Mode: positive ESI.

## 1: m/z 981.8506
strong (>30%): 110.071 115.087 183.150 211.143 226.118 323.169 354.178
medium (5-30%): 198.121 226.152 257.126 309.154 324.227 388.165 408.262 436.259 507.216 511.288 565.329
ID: Low-mass fragments fit 115.087 C5H11N2O+, 110.071 C5H8N3+. Commonly read as 110.071 (histidine immonium), though other structures fit. Eluted at 301 s.

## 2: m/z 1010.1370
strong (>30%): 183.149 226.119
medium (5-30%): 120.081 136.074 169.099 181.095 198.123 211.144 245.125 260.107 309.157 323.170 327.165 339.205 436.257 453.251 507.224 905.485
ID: Low-mass fragments fit 120.081 C8H10N+. Eluted at 304 s.

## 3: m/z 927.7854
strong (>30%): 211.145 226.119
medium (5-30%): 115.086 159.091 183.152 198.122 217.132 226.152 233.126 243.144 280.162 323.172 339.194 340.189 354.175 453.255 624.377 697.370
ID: Low-mass fragments fit 159.091 C10H11N2+, 115.086 C5H11N2O+. Commonly read as 159.091 (tryptophan immonium), though other structures fit. Eluted at 305 s.

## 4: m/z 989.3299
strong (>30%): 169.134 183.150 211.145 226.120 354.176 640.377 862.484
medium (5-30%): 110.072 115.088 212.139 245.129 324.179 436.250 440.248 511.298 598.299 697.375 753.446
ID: Low-mass fragments fit 169.134 C9H17N2O+. Eluted at 311 s.

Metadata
Organism: Homo sapiens
Instrument: maXis
This injection: material: breast milk; clinical group: healthy; extract: methanol-water (4:1); method: positive ESI, C18 RP-UPLC, maXis Impact, 10 uL injection
Repository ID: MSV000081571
